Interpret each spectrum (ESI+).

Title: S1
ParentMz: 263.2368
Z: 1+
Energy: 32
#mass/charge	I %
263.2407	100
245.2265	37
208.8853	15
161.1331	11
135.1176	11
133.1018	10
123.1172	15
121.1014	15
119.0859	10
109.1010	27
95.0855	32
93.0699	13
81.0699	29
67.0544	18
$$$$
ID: Losses from the precursor: H2O to 245.2265. Formula candidates: C18H31O+ (72% of fragment height). Under C18H31O+: assigned ions: 245.2265 C18H29+, 161.1331 C12H17+, 135.1176 C10H15+, 133.1018 C10H13+, 123.1172 C9H15+, 121.1014 C9H13+, 119.0859 C9H11+, 109.1010 C8H13+, 95.0855 C7H11+, 93.0699 C7H9+, 81.0699 C6H9+, 67.0544 C5H7+. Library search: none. It comes off at 15.9 min.

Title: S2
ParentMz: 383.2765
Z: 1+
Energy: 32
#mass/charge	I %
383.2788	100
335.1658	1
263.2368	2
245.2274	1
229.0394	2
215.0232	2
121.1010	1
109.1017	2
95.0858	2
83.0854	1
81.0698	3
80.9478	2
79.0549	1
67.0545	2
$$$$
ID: Ion formula probably C20H40NaO5+. This spectrum alone may not be enough to confirm it. The spectrum may be mixed. It comes off at 16.0 min.
Assigned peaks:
  67.0545 = C5H7+
  79.0549 = C6H7+
  81.0698 = C6H9+
  83.0854 = C6H11+
  95.0858 = C7H11+
  109.1017 = C8H13+
  121.1010 = C9H13+
  245.2274 = C18H29+ (C2H11NaO5 lost)
  263.2368 = C18H31O+ (C2H9NaO4 lost)
  383.2788 = C20H40NaO5+ (precursor)

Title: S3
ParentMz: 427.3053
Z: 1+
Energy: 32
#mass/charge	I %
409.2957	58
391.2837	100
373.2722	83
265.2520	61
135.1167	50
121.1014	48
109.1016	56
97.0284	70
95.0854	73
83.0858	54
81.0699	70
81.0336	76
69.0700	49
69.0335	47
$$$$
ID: Likely formula C24H42O6 ([M+H]+, ion C24H43O6+). It comes off at 16.0 min.
Assigned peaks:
  69.0335 = C4H5O+
  69.0700 = C5H9+
  81.0336 = C5H5O+
  81.0699 = C6H9+
  83.0858 = C6H11+
  95.0854 = C7H11+
  97.0284 = C5H5O2+
  109.1016 = C8H13+
  121.1014 = C9H13+
  135.1167 = C10H15+
  265.2520 = C18H33O+ (C6H10O5 lost)
  391.2837 = C24H39O4+ (2 H2O lost)
  409.2957 = C24H41O5+ (H2O lost)

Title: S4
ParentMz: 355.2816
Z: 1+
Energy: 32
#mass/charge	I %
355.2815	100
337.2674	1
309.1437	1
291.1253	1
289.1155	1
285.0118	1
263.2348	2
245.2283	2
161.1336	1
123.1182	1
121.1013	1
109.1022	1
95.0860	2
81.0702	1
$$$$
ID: Reads as siloxane background ion. A better scan would help confirm this. It comes off at 15.9 min.

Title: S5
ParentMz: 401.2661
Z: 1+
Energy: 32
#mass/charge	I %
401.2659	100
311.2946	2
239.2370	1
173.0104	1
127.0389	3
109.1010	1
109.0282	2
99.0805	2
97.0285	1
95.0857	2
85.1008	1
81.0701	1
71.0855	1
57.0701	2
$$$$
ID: A weak lead: MG 20:4, C23H38O4, [M+Na]+. Another ion of the same compound would help confirm this. It comes off at 15.9 min.
Assigned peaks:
  57.0701 = C4H9+
  71.0855 = C5H11+
  81.0701 = C6H9+
  85.1008 = C6H13+
  95.0857 = C7H11+
  97.0285 = C5H5O2+
  99.0805 = C6H11O+
  109.0282 = C6H5O2+
  109.1010 = C8H13+
  127.0389 = C6H7O3+
  239.2370 = C16H31O+ (C7H7NaO3 lost)
  401.2659 = C23H38NaO4+ (precursor)

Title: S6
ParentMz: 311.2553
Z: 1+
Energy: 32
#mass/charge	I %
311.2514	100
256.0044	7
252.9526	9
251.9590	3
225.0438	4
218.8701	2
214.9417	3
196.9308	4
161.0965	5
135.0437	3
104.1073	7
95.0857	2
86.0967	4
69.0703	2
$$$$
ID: By mass alone: 104.1073 C5H14NO+, 95.0857 C7H11+, 86.0967 C5H12N+, 69.0703 C5H9+. Often a marker: 104.1073 (choline), 86.0967 (leucine or isoleucine immonium); isomers are possible. Formula: undetermined. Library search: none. The spectrum may be mixed. It comes off at 15.9 min.

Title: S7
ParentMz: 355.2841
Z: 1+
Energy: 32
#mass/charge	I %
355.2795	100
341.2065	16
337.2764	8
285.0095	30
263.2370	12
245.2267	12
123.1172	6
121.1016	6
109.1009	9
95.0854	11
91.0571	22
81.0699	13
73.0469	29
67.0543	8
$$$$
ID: By mass alone: 123.1172 C9H15+, 121.1016 C9H13+, 109.1009 C8H13+, 95.0854 C7H11+, 81.0699 C6H9+, 67.0543 C5H7+. Formula: undetermined. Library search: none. It comes off at 16.0 min.

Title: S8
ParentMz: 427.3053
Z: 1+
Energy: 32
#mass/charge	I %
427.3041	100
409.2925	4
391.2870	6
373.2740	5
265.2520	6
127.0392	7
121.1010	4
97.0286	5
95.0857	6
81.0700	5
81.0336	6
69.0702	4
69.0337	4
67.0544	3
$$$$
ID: Likely formula C24H42O6 ([M+H]+, ion C24H43O6+). It comes off at 16.0 min.
Assigned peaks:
  67.0544 = C5H7+
  69.0337 = C4H5O+
  69.0702 = C5H9+
  81.0336 = C5H5O+
  81.0700 = C6H9+
  95.0857 = C7H11+
  97.0286 = C5H5O2+
  121.1010 = C9H13+
  127.0392 = C6H7O3+
  265.2520 = C18H33O+ (C6H10O5 lost)
  373.2740 = C24H37O3+ (3 H2O lost)
  427.3041 = C24H43O6+ (precursor)

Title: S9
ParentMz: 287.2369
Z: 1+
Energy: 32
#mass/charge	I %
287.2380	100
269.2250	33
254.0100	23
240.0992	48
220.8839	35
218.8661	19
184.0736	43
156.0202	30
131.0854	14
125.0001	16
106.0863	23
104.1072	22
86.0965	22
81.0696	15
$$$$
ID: By mass alone: 131.0854 C10H11+, 86.0965 C5H12N+, 81.0696 C6H9+. Formula: undetermined. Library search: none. It comes off at 15.9 min.

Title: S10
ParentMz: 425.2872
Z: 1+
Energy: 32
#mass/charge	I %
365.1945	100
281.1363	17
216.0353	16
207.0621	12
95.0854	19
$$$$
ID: Composition C22H42NaO6+; not identified further. Another ion of the same compound would help confirm this. It comes off at 15.9 min.

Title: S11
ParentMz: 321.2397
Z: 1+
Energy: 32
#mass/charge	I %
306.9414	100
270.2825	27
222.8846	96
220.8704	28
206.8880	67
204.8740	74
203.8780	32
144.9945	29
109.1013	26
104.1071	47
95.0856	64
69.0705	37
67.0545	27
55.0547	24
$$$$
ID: By mass alone: 109.1013 C8H13+, 104.1071 C5H14NO+, 95.0856 C7H11+, 67.0545 C5H7+, 55.0547 C4H7+. Often a marker: 104.1071 (choline); isomers are possible. Formula: undetermined. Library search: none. It comes off at 15.9 min.

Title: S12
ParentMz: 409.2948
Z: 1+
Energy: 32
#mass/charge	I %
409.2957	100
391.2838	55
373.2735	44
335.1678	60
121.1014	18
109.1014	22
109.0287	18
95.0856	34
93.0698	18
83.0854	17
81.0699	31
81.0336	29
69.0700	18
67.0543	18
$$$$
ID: Composition C24H41O5+; not identified further. It comes off at 15.9 min.
Assigned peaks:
  67.0543 = C5H7+
  69.0700 = C5H9+
  81.0336 = C5H5O+
  81.0699 = C6H9+
  83.0854 = C6H11+
  93.0698 = C7H9+
  95.0856 = C7H11+
  109.0287 = C6H5O2+
  109.1014 = C8H13+
  121.1014 = C9H13+
  373.2735 = C24H37O3+ (2 H2O lost)
  391.2838 = C24H39O4+ (H2O lost)
  409.2957 = C24H41O5+ (precursor)

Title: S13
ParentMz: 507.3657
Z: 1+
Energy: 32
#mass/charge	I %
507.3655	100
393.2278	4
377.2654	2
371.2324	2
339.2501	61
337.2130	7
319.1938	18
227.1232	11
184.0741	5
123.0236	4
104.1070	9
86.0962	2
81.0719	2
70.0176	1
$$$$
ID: Ion formula probably C28H52NaO6+. This spectrum alone may not be enough to confirm it. It comes off at 16.0 min.
Assigned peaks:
  339.2501 = C18H36NaO4+ (C10H16O2 lost)
  507.3655 = C28H52NaO6+ (precursor)

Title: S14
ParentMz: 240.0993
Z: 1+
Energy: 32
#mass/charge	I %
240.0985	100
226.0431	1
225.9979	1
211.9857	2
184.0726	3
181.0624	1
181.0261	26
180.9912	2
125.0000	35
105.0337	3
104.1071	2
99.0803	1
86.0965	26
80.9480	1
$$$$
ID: [M]+ of C8H19NO5P; a weak lead is C[N+](C)(C)CCOP(=O)(O)OCCC=O or something close to it. Class: Organic phosphoric acids and derivatives. It comes off at 15.9 min.
Assigned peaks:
  86.0965 = C5H12N+ (C3H7O5P lost)
  104.1071 = C5H14NO+ (C3H5O4P lost)
  105.0337 = C7H5O+ (CH14NO4P lost)
  125.0000 = C2H6O4P+ (C6H13NO lost)
  181.0261 = C5H10O5P+ (C3H9N lost)
  184.0726 = C5H15NO4P+ (C3H4O lost)
  240.0985 = C8H19NO5P+ (precursor)
Possible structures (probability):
  Glycero-3-phosphocholine, C[N+](C)(C)CCOP(=O)([O-])OCC(O)CO as [M+H-H2O]+ (0.30)
  C[N+](C)(C)CCOP(=O)(O)OCCC=O as [M]+ (0.21)
  C[N+](C)(C)CCOP(=O)([O-])OCC1CO1 as [M+H]+ (0.06)
  2-oxopropyl 2-(trimethylazaniumyl)ethyl phosphate, CC(=O)COP(=O)([O-])OCC[N+](C)(C)C as [M]+ (0.06)
  none of these (0.37)

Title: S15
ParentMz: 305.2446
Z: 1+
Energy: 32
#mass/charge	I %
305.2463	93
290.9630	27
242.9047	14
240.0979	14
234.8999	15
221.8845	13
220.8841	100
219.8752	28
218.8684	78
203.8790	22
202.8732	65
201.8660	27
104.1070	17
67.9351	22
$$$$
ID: Composition C18H34NaO2+; not identified further. Another ion of the same compound would help confirm this. Much of the strong signal is not assigned to this ion. The spectrum may be mixed. It comes off at 15.9 min.

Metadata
Species: Homo sapiens
MS platform: Thermo Q Exactive HF-X Orbitrap
Preparation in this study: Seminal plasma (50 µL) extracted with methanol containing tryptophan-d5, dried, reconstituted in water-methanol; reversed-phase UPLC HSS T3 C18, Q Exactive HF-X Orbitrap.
This injection: run type: standard; material: NIST SRM 1950 blood plasma; chromatography: Reversed phase; Acquity UPLC HSS T3 C18 (100 x 2.1mm, 1.8um)
Dataset: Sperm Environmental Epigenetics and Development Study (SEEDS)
